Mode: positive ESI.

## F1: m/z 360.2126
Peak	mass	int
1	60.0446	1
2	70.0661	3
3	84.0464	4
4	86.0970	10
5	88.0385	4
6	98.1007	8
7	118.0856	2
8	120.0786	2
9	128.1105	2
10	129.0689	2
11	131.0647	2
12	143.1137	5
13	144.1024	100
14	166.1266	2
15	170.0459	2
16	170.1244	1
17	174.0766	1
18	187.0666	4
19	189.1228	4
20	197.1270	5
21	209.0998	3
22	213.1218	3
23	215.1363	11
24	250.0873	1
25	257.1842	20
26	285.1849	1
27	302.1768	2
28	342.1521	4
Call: Tentatively Glu-Ile-Val, CCC(C)C(NC(=O)C(N)CCC(=O)O)C(=O)NC(C(=O)O)C(C)C or a related isomer (C16H29N3O6, [M+H]+). This scan alone may not settle the call. RT 285 s.
Annotated peaks: 144.1024 C7H14NO2+ | 86.0970 C5H12N+
Candidates for C16H29N3O6 [M+H]+, with the chance of each: Glu-Ile-Val, CCC(C)C(NC(=O)C(N)CCC(=O)O)C(=O)NC(C(=O)O)C(C)C 0.31 | Glu-Leu-Val, CC(C)CC(NC(=O)C(N)CCC(=O)O)C(=O)NC(C(=O)O)C(C)C 0.08 | none of these 0.61

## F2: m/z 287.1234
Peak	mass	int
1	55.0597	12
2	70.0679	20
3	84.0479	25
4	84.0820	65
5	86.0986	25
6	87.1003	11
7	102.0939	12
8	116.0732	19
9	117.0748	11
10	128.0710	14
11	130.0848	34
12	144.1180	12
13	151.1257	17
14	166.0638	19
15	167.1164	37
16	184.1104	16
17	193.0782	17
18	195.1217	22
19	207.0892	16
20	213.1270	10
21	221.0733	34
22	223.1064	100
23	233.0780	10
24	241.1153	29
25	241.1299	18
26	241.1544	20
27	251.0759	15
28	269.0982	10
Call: Low-mass fragments fit 84.0820 C5H10N+. Often a marker: 84.0820 (lysine or pipecolate immonium); isomers are possible. Formula: undetermined. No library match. RT 286 s.

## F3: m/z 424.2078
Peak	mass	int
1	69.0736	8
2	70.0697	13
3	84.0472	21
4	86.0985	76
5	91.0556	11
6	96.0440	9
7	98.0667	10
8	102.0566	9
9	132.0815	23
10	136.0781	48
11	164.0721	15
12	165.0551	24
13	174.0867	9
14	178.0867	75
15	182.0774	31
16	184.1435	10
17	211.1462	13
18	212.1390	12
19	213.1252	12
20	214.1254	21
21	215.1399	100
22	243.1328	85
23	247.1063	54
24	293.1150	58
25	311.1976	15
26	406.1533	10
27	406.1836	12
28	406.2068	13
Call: Low-mass fragments fit 174.0867 C6H12N3O3+, 132.0815 C9H10N+, 91.0556 C7H7+. Formula: undetermined. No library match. RT 284 s.

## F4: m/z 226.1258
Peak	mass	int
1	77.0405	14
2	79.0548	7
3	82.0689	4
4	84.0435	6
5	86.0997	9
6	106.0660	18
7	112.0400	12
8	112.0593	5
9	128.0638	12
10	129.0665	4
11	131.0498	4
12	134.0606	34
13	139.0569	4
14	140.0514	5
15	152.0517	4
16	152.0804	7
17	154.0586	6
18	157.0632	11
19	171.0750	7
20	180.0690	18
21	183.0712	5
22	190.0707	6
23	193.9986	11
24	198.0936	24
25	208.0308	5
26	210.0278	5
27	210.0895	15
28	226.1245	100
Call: Ion formula probably C11H17N2O3+. What was isolated is the M+1 isotope of that ion. RT 284 s.

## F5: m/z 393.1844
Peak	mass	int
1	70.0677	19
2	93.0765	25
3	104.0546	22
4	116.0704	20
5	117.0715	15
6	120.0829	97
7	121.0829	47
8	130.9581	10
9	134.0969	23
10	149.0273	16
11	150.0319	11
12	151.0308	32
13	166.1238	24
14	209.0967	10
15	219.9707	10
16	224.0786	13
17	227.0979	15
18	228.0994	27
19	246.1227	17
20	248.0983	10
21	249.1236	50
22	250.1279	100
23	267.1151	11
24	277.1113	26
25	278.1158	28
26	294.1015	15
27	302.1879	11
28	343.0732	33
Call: Tentatively Phe-Glu-Pro, NC(Cc1ccccc1)C(=O)NC(CCC(=O)O)C(=O)N1CCCC1C(=O)O or a related isomer (C19H25N3O6, [M+H]+). Class: Carboxylic acids and derivatives. What was isolated is the M+1 isotope of that ion. RT 285 s.

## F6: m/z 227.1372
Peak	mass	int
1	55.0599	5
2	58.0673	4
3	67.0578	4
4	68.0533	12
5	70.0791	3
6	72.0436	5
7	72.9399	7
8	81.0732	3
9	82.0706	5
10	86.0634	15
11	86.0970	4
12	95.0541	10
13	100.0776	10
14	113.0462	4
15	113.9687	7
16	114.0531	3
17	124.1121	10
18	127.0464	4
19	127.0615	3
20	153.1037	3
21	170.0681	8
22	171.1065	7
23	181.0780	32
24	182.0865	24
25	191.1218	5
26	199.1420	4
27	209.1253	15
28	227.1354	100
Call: Precursor loses CO to 199.1420. Low-mass fragments fit 153.1037 C8H13N2O+, 124.1121 C8H14N+, 86.0970 C5H12N+, 72.0436 C3H6NO+. Formula: undetermined. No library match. RT 286 s.

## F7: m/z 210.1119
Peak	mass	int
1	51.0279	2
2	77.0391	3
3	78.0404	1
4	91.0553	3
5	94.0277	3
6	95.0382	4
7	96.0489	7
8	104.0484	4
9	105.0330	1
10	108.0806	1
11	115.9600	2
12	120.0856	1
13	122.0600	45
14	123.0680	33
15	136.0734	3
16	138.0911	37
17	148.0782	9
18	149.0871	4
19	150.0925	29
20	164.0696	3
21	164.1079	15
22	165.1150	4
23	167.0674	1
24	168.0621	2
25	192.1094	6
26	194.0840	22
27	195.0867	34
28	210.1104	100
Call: Precursor loses CH2O2 to 164.1079, C2H4O2 to 150.0925. Low-mass fragments fit 164.1079 C10H14NO+, 150.0925 C9H12NO+, 91.0553 C7H7+, 77.0391 C6H5+. Formula: undetermined. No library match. RT 286 s.

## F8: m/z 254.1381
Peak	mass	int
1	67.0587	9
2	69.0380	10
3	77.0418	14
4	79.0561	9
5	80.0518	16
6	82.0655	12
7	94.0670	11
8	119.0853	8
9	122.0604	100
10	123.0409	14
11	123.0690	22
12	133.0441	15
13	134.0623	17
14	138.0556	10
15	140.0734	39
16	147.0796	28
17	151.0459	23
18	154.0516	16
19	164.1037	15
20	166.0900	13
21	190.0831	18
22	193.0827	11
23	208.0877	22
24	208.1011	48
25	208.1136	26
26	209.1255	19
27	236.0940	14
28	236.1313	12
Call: Low-mass fragments fit 119.0853 C9H11+, 82.0655 C5H8N+. Formula: undetermined. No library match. RT 284 s.

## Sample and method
Source given for the study: vinegar
Acquired on: Agilent 5977B,  TripleTOF5600
Material: commercial vinegar
Data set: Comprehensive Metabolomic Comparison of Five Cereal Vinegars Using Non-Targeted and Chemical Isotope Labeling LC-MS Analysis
Tags: GC-MS, LC-MS
